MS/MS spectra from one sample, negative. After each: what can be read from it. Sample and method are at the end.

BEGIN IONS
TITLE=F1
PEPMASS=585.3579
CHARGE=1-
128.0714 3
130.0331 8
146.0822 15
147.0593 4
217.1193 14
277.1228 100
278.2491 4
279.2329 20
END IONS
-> Best ion formula, uncertain: C30H53N2O7S-. RT 5.4 min. CE 30.
Fragment ions: 130.0331 C5H8NOS-; 146.0822 C6H12NO3-; 217.1193 C9H17N2O4-; 279.2329 C18H31O2-

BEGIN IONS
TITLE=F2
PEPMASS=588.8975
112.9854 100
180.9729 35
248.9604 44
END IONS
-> Reads as inorganic or metal-containing ion. RT 5.4 min. CE 30.

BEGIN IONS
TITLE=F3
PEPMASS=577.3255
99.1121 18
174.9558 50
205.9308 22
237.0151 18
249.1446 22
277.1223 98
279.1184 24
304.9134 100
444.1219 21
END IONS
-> Best ion formula, uncertain: C29H52ClN2O5S-. What was isolated is the M+2 isotope of that ion. RT 5.5 min. CE 30.

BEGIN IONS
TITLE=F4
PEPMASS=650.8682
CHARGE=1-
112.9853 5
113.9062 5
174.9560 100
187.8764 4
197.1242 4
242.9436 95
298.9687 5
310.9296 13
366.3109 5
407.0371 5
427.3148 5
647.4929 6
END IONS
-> Reads as inorganic or metal-containing ion. This scan alone may not settle the call. RT 5.5 min. CE 30.

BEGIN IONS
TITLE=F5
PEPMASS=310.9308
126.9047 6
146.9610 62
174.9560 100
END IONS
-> Reads as inorganic or metal-containing ion. This scan alone may not settle the call. The spectrum may be mixed. RT 5.5 min. CE 30.

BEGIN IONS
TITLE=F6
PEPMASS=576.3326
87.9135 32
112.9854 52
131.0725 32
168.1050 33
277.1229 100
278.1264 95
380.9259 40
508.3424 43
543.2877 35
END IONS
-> C29H52ClN2O5S-; most likely C29H52N2O5S as [M+Cl]-. No structure assigned. What was isolated is the M+1 isotope of that ion. RT 5.5 min. CE 30.

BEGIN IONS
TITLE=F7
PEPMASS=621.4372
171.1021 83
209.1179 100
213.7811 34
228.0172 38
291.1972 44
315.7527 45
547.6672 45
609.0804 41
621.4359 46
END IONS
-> Best ion formula, uncertain: C36H61O8-. RT 5.5 min. CE 30.
Fragment ions: 171.1021 C9H15O3-; 209.1179 C12H17O3-; 291.1972 C18H27O3-; 621.4359 C36H61O8- precursor
Candidates for C35H60O6 [M+HCOO]-, with the chance of each: Daucosterol, CCC(CCC(C)C1CCC2C3CC=C4CC(OC5OC(CO)C(O)C(O)C5O)CCC4(C)C3CCC12C)C(C)C: 0.30; not listed: 0.70

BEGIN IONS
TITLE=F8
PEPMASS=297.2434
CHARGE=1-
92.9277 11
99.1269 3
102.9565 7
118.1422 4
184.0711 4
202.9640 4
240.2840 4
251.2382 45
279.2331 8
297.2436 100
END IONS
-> Best ion formula, uncertain: C18H33O3-. May be an in-source fragment. RT 5.5 min. CE 30.
Fragment ions: 251.2382 C17H31O-; 279.2331 C18H31O2-; 297.2436 C18H33O3- precursor

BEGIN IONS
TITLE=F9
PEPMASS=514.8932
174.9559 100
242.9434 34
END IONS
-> Reads as inorganic or metal-containing ion. RT 5.5 min. CE 30.

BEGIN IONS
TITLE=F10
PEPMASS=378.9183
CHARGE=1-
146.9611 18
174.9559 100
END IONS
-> Reads as inorganic or metal-containing ion. RT 5.5 min. CE 30.

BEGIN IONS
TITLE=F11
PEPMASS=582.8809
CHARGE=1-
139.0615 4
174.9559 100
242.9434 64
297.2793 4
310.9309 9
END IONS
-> Reads as inorganic or metal-containing ion. RT 5.5 min. CE 30.

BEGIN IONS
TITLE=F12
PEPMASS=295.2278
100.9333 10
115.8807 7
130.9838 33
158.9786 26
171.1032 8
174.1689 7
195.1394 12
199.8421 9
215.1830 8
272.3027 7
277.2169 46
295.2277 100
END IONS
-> Ion formula C18H31O3-; adduct and structure open. May be an in-source fragment. RT 5.5 min. CE 30.

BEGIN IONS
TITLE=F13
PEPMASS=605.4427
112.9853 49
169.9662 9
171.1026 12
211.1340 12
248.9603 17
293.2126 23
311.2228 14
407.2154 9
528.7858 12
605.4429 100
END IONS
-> Best ion formula, uncertain: C36H61O7-. This scan alone may not settle the call. RT 5.5 min. CE 30.

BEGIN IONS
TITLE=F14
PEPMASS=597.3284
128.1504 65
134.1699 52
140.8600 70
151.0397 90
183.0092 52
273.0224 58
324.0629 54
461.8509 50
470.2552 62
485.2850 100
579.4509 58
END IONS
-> Best ion formula, uncertain: C31H49O11-. This scan alone may not settle the call. Some main peaks are unassigned, so the spectrum may be mixed. RT 5.5 min. CE 30.

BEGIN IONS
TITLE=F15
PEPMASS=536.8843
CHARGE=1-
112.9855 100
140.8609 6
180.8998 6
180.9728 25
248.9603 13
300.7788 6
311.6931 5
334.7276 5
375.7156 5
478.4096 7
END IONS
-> Reads as inorganic or metal-containing ion. RT 5.5 min. CE 30.

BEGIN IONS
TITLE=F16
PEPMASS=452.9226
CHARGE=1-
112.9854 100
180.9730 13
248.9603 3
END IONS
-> Probably not a sample metabolite as such: salt cluster ion, C7H7O14Na6-. RT 5.5 min. CE 30.

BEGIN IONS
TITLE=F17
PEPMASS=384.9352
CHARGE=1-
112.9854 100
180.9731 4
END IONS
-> Probably not a sample metabolite as such: salt cluster ion, C6O6F9Na2-. RT 5.5 min. CE 30.

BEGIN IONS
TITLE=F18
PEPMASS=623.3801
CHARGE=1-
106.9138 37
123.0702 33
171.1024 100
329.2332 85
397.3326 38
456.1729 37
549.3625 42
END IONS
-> Best ion formula, uncertain: C34H55O10-. RT 5.5 min. CE 30.
Fragment ions: 171.1024 C9H15O3-; 329.2332 C18H33O5-; 397.3326 C24H45O4-

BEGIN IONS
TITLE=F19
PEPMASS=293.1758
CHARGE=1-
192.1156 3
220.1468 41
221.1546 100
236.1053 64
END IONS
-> Formula candidates: C17H25O4- 0.90. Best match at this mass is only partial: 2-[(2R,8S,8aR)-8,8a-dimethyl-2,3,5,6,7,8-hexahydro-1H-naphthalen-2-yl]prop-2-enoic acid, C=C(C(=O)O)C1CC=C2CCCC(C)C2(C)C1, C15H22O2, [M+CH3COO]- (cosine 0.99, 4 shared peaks). RT 5.5 min. CE 30.

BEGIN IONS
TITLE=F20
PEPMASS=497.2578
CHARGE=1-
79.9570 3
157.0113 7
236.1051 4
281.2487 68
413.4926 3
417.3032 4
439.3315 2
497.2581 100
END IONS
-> C26H41O7S-; most likely C26H42O7S as [M-H]-. No structure assigned. RT 5.5 min. CE 30.
Fragment ions: 281.2487 C18H33O2-; 417.3032 C26H41O4-; 497.2581 C26H41O7S- precursor

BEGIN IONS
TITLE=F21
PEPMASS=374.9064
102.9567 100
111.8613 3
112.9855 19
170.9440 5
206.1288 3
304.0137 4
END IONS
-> Probably not a sample metabolite as such: salt cluster ion, C5H5O10ClNa5-. The spectrum may be mixed. RT 5.5 min. CE 30.

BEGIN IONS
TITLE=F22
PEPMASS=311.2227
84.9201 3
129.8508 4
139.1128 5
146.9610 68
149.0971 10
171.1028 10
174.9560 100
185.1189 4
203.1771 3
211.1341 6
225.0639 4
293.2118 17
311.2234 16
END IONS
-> Best ion formula, uncertain: C18H31O4-. May be an in-source fragment. Some main peaks are unassigned, so the spectrum may be mixed. The spectrum may be mixed. RT 5.5 min. CE 30.

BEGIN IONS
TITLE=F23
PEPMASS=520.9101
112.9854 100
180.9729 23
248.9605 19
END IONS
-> Reads as inorganic or metal-containing ion. RT 5.5 min. CE 30.

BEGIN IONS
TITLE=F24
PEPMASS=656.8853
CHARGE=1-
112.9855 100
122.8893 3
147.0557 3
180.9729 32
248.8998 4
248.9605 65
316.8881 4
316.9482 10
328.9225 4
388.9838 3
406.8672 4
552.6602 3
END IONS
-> Reads as inorganic or metal-containing ion. RT 5.5 min. CE 30.

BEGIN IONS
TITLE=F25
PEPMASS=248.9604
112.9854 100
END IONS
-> Reads as inorganic or metal-containing ion. RT 5.5 min. CE 30.

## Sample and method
Organism: Helicoverpa armigera
Mass spectrometer: Thermo Fusion Tribrid Orbitrap
This injection: material: whole larvae; time: early response (0.5-6 h); medium: artificial diet; treatment: artificial diet with rCanPI-7 protease inhibitor; method: negative mode; chromatography: Reversed phase; ACQUITY UPLC HSS T3 (100 x 2.1mm,1.8um)
Project: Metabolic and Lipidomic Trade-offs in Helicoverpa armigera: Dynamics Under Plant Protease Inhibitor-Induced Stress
